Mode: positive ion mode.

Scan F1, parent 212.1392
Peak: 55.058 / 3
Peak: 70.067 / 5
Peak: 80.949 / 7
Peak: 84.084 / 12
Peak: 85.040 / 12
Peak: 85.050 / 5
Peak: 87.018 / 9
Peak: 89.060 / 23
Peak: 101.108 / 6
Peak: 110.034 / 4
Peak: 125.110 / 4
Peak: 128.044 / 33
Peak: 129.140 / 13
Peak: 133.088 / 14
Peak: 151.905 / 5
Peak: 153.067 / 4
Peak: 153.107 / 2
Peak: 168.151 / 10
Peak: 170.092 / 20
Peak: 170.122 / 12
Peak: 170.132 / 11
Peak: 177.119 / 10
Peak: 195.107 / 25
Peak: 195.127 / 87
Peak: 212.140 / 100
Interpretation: Tentative composition C10H18N3O2+. This scan alone may not settle the call. RT = 229 s

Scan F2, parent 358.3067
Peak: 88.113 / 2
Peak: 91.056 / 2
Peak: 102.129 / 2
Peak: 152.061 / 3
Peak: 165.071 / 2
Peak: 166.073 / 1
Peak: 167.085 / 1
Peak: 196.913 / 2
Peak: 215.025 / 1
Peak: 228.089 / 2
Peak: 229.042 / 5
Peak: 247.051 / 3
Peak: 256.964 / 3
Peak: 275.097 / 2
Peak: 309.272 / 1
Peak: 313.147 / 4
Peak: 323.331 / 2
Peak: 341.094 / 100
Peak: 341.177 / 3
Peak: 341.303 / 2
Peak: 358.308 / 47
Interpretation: The ion is C22H41NNaO+. This ion alone may not settle the call. Some main peaks are unassigned, so the spectrum may be mixed. RT = 230 s

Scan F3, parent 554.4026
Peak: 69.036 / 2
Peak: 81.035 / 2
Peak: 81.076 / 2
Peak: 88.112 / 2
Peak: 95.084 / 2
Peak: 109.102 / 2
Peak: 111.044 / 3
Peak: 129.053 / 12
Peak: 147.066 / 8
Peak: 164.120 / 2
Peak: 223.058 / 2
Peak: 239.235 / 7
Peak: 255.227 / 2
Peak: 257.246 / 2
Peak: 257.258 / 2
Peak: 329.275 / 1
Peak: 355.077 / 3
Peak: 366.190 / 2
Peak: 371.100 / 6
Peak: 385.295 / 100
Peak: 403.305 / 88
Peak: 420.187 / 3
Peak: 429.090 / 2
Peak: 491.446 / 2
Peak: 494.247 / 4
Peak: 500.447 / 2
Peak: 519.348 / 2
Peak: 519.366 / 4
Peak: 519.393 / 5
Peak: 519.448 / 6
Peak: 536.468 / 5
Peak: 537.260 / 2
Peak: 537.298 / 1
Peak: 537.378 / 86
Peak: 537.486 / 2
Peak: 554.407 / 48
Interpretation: Losses from the precursor: NH3 to 537.378. Tentative formulas, best first: C29H57NNaO7+ 0.29. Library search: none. RT = 230 s

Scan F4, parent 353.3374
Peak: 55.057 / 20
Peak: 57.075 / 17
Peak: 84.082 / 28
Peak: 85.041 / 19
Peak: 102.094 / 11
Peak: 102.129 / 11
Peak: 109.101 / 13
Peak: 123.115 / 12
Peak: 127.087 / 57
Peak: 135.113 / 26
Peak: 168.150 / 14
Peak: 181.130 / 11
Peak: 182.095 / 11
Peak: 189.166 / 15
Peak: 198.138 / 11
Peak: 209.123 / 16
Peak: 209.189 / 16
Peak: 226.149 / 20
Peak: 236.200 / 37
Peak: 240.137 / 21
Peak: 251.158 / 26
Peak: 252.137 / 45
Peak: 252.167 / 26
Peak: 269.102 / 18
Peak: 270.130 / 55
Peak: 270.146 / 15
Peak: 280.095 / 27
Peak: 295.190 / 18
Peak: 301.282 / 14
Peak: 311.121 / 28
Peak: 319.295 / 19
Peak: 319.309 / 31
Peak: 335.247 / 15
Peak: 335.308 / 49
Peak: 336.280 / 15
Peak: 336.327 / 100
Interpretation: Fragments with one fitting formula: 109.101 C8H13+, 102.129 C6H16N+, 85.041 C3H5N2O+, 84.082 C5H10N+. No confident formula. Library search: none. RT = 237 s

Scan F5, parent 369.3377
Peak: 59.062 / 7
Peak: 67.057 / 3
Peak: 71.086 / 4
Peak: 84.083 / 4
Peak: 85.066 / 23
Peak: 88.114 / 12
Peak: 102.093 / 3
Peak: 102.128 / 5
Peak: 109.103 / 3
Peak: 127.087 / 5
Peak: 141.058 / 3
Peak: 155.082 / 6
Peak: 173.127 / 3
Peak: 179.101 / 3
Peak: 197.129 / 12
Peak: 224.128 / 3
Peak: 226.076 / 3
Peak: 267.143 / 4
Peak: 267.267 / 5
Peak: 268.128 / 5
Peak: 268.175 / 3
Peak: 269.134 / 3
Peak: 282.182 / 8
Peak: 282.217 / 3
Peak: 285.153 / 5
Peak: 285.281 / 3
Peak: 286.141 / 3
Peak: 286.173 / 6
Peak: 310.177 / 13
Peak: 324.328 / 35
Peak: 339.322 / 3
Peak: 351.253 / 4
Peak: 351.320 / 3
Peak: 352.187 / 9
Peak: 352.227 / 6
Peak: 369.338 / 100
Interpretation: Fragments with one fitting formula: 127.087 C6H11N2O+, 102.128 C6H16N+, 102.093 C5H12NO+, 85.066 C5H9O+, 71.086 C5H11+. No confident formula. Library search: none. RT = 240 s

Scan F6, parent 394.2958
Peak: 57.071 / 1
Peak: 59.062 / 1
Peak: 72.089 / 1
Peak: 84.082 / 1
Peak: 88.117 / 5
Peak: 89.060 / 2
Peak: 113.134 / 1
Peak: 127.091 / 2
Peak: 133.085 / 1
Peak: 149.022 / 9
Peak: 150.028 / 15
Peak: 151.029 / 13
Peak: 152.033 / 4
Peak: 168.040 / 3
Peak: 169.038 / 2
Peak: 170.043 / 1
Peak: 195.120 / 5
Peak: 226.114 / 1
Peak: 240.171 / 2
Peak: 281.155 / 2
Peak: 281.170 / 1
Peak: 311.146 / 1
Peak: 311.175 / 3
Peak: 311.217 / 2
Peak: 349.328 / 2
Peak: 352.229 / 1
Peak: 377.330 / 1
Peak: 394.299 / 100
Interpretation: Fragments with one fitting formula: 89.060 C4H9O2+, 57.071 C4H9+. No confident formula. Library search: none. RT = 250 s

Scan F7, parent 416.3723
Peak: 88.113 / 24 (C5H14N+)
Peak: 100.110 / 2
Peak: 119.087 / 4 (C9H11+)
Peak: 129.055 / 3 (C6H9O3+)
Peak: 157.106 / 2
Peak: 349.309 / 2 (C23H41O2+)
Peak: 357.272 / 1
Peak: 371.310 / 2
Peak: 399.247 / 11
Peak: 399.347 / 20 (C24H47O4+)
Peak: 416.375 / 100 (precursor)
Interpretation: Tentative composition C24H50NO4+. This scan alone may not settle the call. RT = 250 s

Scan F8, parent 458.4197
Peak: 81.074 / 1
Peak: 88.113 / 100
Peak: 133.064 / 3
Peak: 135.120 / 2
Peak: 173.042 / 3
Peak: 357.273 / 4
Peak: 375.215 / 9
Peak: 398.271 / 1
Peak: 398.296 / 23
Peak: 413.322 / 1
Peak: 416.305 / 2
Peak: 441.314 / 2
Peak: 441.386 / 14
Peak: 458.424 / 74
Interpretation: Fragments with one fitting formula: 88.113 C5H14N+. Tentative formulas, best first: C27H56NO4+ 0.22. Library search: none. RT = 250 s

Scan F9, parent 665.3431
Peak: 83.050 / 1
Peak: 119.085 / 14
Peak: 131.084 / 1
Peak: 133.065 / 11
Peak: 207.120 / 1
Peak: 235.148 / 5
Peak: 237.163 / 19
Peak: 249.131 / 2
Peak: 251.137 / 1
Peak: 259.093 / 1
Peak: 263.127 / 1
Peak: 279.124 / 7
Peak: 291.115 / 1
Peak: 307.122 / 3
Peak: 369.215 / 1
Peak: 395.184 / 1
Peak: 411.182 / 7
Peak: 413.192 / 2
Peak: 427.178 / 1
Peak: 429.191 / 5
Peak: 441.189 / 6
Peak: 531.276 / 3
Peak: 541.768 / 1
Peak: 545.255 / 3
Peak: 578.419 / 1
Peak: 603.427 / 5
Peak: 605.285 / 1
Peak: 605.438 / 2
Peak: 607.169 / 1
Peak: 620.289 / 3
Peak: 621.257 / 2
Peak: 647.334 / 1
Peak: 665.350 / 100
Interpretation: Losses from the precursor: C2H7N to 620.289. Fragments with one fitting formula: 119.085 C9H11+. Tentative formulas, best first: C37H49N2O9+ 0.18. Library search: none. RT = 252 s

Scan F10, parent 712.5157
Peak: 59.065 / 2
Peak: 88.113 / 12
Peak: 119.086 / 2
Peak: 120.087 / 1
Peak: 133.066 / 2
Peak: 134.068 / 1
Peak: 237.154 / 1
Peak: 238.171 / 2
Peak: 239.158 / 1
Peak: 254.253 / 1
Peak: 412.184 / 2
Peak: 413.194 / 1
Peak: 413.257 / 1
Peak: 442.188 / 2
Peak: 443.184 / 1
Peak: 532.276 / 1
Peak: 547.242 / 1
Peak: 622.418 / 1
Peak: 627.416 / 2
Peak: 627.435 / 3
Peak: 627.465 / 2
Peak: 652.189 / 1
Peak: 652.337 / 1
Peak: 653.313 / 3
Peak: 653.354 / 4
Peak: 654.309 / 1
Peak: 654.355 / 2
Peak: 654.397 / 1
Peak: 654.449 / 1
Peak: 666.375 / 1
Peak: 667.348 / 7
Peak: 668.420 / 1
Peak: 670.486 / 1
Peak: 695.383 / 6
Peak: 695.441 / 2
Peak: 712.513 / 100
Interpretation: Fragments with one fitting formula: 119.086 C9H11+, 88.113 C5H14N+. No confident formula. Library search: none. RT = 256 s

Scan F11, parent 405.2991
Peak: 57.073 / 6
Peak: 59.063 / 1
Peak: 71.087 / 8
Peak: 84.082 / 2
Peak: 85.104 / 2
Peak: 88.110 / 1
Peak: 113.133 / 3 (C8H17+)
Peak: 121.038 / 2
Peak: 127.149 / 5 (C9H19+)
Peak: 149.023 / 44 (C8H5O3+)
Peak: 150.058 / 1
Peak: 167.035 / 2 (C8H7O4+)
Peak: 177.093 / 1
Peak: 194.924 / 1
Peak: 203.146 / 1
Peak: 222.120 / 1
Peak: 238.918 / 1
Peak: 239.154 / 2
Peak: 240.908 / 3
Peak: 256.958 / 2
Peak: 256.983 / 1
Peak: 261.151 / 3
Peak: 261.165 / 1
Peak: 275.166 / 6 (C17H23O3+)
Peak: 278.199 / 2
Peak: 279.156 / 2
Peak: 282.979 / 1
Peak: 285.155 / 1
Peak: 293.168 / 5
Peak: 322.183 / 2
Peak: 322.219 / 6
Peak: 344.978 / 2
Peak: 345.083 / 1
Peak: 345.201 / 1
Peak: 347.299 / 1
Peak: 405.299 / 100 (precursor)
Interpretation: Likely formula C25H40O4 ([M+H]+, ion C25H41O4+). Likely class: Benzene and substituted derivatives. This scan alone may not settle the call. RT = 258 s.
Ranked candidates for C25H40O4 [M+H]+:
  CC(C)CCCCCCOC(=O)c1ccccc1C(=O)OCCCCCC(C)C, p=0.12
  2-O-nonyl 1-O-octyl benzene-1,2-dicarboxylate, CCCCCCCCCOC(=O)c1ccccc1C(=O)OCCCCCCCC, p=0.05
  2-O-nonan-2-yl 1-O-octyl benzene-1,2-dicarboxylate, CCCCCCCCOC(=O)c1ccccc1C(=O)OC(C)CCCCCCC, p=0.04
  2-O-(6-methylheptyl) 1-O-nonyl benzene-1,2-dicarboxylate, CCCCCCCCCOC(=O)c1ccccc1C(=O)OCCCCCC(C)C, p=0.04
  other, p=0.75

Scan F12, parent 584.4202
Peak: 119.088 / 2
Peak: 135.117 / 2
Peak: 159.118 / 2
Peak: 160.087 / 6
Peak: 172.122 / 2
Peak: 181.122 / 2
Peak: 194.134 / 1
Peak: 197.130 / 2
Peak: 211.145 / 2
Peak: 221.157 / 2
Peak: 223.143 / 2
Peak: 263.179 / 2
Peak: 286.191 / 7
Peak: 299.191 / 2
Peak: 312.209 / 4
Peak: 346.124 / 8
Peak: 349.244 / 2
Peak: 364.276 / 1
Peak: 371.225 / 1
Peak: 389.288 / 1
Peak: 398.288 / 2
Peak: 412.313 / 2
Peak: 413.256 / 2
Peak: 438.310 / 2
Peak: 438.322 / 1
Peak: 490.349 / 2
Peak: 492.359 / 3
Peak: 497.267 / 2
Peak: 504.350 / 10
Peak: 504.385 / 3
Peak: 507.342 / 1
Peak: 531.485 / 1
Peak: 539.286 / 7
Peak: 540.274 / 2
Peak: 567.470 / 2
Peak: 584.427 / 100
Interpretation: Fragments with one fitting formula: 159.118 C12H15+, 135.117 C10H15+. No confident formula. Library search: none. RT = 259 s

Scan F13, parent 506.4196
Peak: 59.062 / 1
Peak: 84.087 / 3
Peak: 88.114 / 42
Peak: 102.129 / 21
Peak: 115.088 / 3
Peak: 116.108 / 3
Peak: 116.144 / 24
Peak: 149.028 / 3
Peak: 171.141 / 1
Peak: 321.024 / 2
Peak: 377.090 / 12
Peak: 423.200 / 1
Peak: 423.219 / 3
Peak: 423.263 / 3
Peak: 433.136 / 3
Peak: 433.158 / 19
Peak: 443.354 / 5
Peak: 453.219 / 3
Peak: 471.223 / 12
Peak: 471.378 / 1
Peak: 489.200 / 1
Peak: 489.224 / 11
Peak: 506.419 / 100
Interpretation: Fragments with one fitting formula: 116.144 C7H18N+, 116.108 C6H14NO+, 115.088 C5H11N2O+, 102.129 C6H16N+. No confident formula. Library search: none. RT = 262 s

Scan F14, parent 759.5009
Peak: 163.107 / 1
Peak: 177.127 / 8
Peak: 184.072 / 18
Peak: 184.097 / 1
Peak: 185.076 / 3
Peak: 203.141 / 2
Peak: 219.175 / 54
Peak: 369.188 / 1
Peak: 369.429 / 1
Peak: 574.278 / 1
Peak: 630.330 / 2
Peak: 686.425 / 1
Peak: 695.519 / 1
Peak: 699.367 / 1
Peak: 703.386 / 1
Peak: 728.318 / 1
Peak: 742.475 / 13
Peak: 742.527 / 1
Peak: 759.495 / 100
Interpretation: Losses from the precursor: NH3 to 742.475. No confident formula. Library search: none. RT = 267 s

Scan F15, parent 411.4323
Peak: 57.075 / 5
Peak: 67.056 / 16
Peak: 69.072 / 3
Peak: 71.088 / 5
Peak: 74.097 / 18 (C4H12N+)
Peak: 81.071 / 2
Peak: 85.104 / 4
Peak: 88.112 / 23 (C5H14N+)
Peak: 109.102 / 100 (C8H13+)
Peak: 123.116 / 3
Peak: 127.112 / 23 (C8H15O+)
Peak: 149.023 / 6
Peak: 150.027 / 7
Peak: 151.031 / 5
Peak: 152.032 / 2
Peak: 155.103 / 2
Peak: 163.151 / 3
Peak: 189.164 / 3
Peak: 223.110 / 4
Peak: 263.240 / 2
Peak: 267.268 / 10 (C18H35O+)
Peak: 293.279 / 3
Peak: 295.265 / 4
Peak: 310.184 / 4
Peak: 324.187 / 2
Peak: 324.227 / 5
Peak: 328.214 / 2
Peak: 351.330 / 6
Peak: 375.369 / 2
Peak: 376.328 / 2
Peak: 393.372 / 32
Peak: 394.243 / 3
Peak: 394.270 / 2
Peak: 394.293 / 3
Peak: 394.304 / 5
Peak: 411.429 / 12 (precursor)
Interpretation: Tentative composition C26H55N2O+. Likely class: Fatty Acyls. This scan alone may not settle the call. RT = 268 s.
Ranked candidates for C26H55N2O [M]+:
  dimethyl-[3-(octadecanoylamino)propyl]-propylazanium, CCCCCCCCCCCCCCCCCC(=O)NCCC[N+](C)(C)CCC, p=0.26
  diethyl-methyl-[3-(octadecanoylamino)propyl]azanium, CCCCCCCCCCCCCCCCCC(=O)NCCC[N+](C)(CC)CC, p=0.11
  CCCCCCCCCCCCCCCCCC(=O)NC(CC)[N+](C)(C)CCC (in silico), p=0.03
  other, p=0.60

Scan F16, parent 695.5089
Peak: 86.101 / 1
Peak: 253.259 / 1
Peak: 512.444 / 20
Peak: 580.541 / 30
Peak: 635.373 / 1
Peak: 636.437 / 29 (C34H64NNaO6P+)
Peak: 678.409 / 1
Peak: 678.483 / 1
Peak: 695.507 / 100 (precursor)
Interpretation: The ion is C37H73N2NaO6P+. RT = 269 s

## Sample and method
Organism or sample type: Homo sapiens
Treatment: peak exercise
Clinical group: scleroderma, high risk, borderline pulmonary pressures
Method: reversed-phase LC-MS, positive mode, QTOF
Material: plasma
Data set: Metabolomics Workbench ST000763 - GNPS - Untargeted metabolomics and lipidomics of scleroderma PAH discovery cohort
